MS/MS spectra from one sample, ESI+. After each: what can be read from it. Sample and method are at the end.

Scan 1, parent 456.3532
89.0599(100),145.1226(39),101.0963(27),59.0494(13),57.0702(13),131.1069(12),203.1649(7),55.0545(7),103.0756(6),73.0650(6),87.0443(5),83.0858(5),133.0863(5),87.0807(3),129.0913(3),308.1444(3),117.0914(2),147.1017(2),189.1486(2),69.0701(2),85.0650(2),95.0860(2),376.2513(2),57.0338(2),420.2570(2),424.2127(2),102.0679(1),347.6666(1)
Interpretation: [M+NH4]+ of C22H46O8; best candidate, uncertain: CCCCOCCOCCOCCOCCOCCOCCOCCOCCCC. Likely class: Organooxygen compounds. Estimated probability 0.61. Retention time: 1074 s.
Chance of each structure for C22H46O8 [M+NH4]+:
  CCCCOCCOCCOCCOCCOCCOCCOCCOCCCC 0.61
  other 0.39
Peaks:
  203.1649 = C11H23O3+
  145.1226 = C8H17O2+
  133.0863 = C6H13O3+
  131.1069 = C7H15O2+
  103.0756 = C5H11O2+
  101.0963 = C6H13O+
  89.0599 = C4H9O2+
  87.0443 = C4H7O2+
  83.0858 = C6H11+
  73.0650 = C4H9O+
  59.0494 = C3H7O+
  57.0702 = C4H9+
  55.0545 = C4H7+

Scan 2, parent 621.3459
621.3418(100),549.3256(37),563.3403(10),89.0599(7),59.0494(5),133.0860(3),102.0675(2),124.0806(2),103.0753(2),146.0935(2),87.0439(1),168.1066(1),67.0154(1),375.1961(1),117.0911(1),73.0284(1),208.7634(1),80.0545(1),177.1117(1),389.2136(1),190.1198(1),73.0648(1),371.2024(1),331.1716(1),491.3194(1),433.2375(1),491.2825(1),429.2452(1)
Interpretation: Low-mass fragments fit 89.0599 C4H9O2+, 59.0494 C3H7O+. Often a marker: 89.0599 (polyethylene glycol unit); isomers are possible. Retention time: 1053 s.

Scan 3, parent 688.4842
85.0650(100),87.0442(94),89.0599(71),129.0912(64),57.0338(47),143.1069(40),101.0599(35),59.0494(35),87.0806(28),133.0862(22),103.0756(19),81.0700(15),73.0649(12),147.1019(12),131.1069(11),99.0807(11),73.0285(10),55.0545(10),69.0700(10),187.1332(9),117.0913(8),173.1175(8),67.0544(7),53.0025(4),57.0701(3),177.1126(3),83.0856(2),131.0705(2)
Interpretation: Tentative composition C33H70NO13+. The call may need more than this one scan. Estimated probability 0.59. Retention time: 1065 s.
Chance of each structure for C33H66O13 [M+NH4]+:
  CC(O)COC(C)COC(C)COC(C)COC(C)COC(C)COC(C)COC(C)COC(C)COC(C)COCCC(=O)O 0.09
  CCCCCCCCOCCOCCOCCOCCOCCOCCOCCOCCOCCOCCOCCC(=O)OCC 0.07
  CCCCCCOCCOCCOCCOCCOCCOCCOCCOCCOCCOCCOCCC(=O)OC(C)(C)C 0.04
  other 0.80
Peaks:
  187.1332 = C10H19O3+
  173.1175 = C9H17O3+
  147.1019 = C7H15O3+
  143.1069 = C8H15O2+
  133.0862 = C6H13O3+
  131.1069 = C7H15O2+
  129.0912 = C7H13O2+
  117.0913 = C6H13O2+
  103.0756 = C5H11O2+
  101.0599 = C5H9O2+
  99.0807 = C6H11O+
  89.0599 = C4H9O2+
  87.0806 = C5H11O+
  87.0442 = C4H7O2+
  85.0650 = C5H9O+
  81.0700 = C6H9+
  73.0649 = C4H9O+
  73.0285 = C3H5O2+
  69.0700 = C5H9+
  67.0544 = C5H7+
  59.0494 = C3H7O+
  57.0338 = C3H5O+
  55.0545 = C4H7+

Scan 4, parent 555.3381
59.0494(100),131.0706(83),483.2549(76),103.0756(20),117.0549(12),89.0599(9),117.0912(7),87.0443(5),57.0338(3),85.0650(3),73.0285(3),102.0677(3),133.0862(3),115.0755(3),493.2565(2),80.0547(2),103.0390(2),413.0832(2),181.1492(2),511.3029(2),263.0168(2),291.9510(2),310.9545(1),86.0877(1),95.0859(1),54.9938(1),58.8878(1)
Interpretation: Tentative composition C26H51O12+. Estimated probability 0.77. Retention time: 1048 s.
Peaks:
  131.0706 = C6H11O3+
  117.0912 = C6H13O2+
  117.0549 = C5H9O3+
  103.0756 = C5H11O2+
  89.0599 = C4H9O2+
  87.0443 = C4H7O2+
  59.0494 = C3H7O+

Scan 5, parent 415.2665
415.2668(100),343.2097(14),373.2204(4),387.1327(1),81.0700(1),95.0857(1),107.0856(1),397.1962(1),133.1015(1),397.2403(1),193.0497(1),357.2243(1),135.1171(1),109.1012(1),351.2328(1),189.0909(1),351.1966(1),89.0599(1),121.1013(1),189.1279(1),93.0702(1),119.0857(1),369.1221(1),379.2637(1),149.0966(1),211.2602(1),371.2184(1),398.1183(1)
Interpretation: Ion C20H40NaO7+, likely [M+Na]+ of C20H40O7; structure open. This ion alone may not settle the call. Estimated probability 0.78. Retention time: 1056 s.
Peaks:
  415.2668 = C20H40NaO7+ (precursor)
  373.2204 = C17H34NaO7+ (loss of C3H6)
  357.2243 = C17H34NaO6+ (loss of C3H6O)
  343.2097 = C16H32NaO6+ (loss of C4H8O)
  189.1279 = C13H17O+
  189.0909 = C12H13O2+
  149.0966 = C10H13O+
  135.1171 = C10H15+
  133.1015 = C10H13+
  121.1013 = C9H13+
  119.0857 = C9H11+
  109.1012 = C8H13+
  107.0856 = C8H11+
  95.0857 = C7H11+
  93.0702 = C7H9+
  89.0599 = C4H9O2+
  81.0700 = C6H9+

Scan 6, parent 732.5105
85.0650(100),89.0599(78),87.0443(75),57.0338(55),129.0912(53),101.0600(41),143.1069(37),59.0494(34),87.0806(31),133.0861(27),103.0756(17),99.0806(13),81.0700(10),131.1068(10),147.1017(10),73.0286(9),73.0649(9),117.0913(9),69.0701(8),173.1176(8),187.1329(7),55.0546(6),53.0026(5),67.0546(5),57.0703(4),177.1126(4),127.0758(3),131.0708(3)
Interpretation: Candidate ion formulas, none certain: C35H74NO14+ (score 0.19, explains 100%). Low-mass fragments fit 143.1069 C8H15O2+, 133.0861 C6H13O3+, 129.0912 C7H13O2+, 117.0913 C6H13O2+, 103.0756 C5H11O2+, 101.0600 C5H9O2+, 99.0806 C6H11O+, 89.0599 C4H9O2+, 87.0806 C5H11O+, 87.0443 C4H7O2+, 85.0650 C5H9O+, 81.0700 C6H9+, 73.0649 C4H9O+, 73.0286 C3H5O2+, 69.0701 C5H9+, 59.0494 C3H7O+, 57.0338 C3H5O+, 55.0546 C4H7+. Often a marker: 133.0861 (polyethylene glycol unit), 89.0599 (polyethylene glycol unit); isomers are possible. Retention time: 1066 s.

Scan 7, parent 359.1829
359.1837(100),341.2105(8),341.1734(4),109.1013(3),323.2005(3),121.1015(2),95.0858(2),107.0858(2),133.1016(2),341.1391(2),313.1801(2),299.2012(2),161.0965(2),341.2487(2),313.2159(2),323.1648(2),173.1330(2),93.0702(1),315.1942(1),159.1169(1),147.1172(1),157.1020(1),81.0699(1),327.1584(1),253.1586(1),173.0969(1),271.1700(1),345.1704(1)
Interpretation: Tentative composition C19H28NaO5+. Estimated probability 0.79. Retention time: 1037 s.
Peaks:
  359.1837 = C19H28NaO5+ (precursor)
  341.1734 = C19H26NaO4+ (loss of H2O)
  327.1584 = C18H24NaO4+ (loss of CH4O)
  315.1942 = C18H28NaO3+ (loss of CO2)
  271.1700 = C18H23O2+ (loss of CH5NaO3)
  253.1586 = C18H21O+
  173.1330 = C13H17+
  173.0969 = C12H13O+
  161.0965 = C11H13O+
  159.1169 = C12H15+
  157.1020 = C12H13+
  147.1172 = C11H15+
  133.1016 = C10H13+
  121.1015 = C9H13+
  109.1013 = C8H13+
  107.0858 = C8H11+
  95.0858 = C7H11+
  93.0702 = C7H9+
  81.0699 = C6H9+

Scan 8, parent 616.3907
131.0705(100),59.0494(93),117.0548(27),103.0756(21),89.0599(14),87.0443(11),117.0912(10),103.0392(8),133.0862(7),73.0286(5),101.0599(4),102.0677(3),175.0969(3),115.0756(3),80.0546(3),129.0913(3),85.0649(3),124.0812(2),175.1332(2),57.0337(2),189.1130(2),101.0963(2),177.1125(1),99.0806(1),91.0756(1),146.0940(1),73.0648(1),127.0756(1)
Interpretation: Ion C28H58NO13+, likely [M+NH4]+ of C28H54O13; structure open. Estimated probability 0.90. Retention time: 1050 s.
Chance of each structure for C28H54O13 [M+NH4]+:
  CC(C)(C)OC(=O)COCCOCCOCCOCCOCCOCCOCCOCCOCC(=O)OC(C)(C)C 0.12
  other 0.88
Peaks:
  133.0862 = C6H13O3+
  131.0705 = C6H11O3+
  117.0912 = C6H13O2+
  117.0548 = C5H9O3+
  103.0756 = C5H11O2+
  103.0392 = C4H7O3+
  89.0599 = C4H9O2+
  87.0443 = C4H7O2+
  73.0286 = C3H5O2+
  59.0494 = C3H7O+

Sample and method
MS platform: Q Exactive HF
Sample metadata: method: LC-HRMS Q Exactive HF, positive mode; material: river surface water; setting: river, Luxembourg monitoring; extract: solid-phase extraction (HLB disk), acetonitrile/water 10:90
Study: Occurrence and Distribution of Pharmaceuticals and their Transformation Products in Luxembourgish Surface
